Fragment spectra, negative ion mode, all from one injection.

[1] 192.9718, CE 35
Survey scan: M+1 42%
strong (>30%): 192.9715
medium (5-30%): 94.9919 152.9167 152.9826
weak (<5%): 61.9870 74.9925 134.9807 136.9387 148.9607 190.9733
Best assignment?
Reads as inorganic or metal-containing ion. Estimated probability 0.80. Observed at 15.2 min.

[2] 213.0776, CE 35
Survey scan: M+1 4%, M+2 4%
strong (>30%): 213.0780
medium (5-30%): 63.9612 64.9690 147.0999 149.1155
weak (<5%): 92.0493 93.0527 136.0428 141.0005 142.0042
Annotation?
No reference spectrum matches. No confident formula. Fragments with one fitting formula: 92.0493 C6H6N-. Observed at 15.2 min.

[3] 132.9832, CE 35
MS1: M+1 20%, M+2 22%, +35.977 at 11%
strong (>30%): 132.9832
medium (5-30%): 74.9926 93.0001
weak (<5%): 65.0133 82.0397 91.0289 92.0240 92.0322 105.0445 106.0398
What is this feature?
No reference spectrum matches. No confident formula. Observed at 15.2 min.

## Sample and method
Acquired on: Q Exactive
Method: HILIC negative mode DDA
Material: standard mix of compounds in water
Run type: standard
This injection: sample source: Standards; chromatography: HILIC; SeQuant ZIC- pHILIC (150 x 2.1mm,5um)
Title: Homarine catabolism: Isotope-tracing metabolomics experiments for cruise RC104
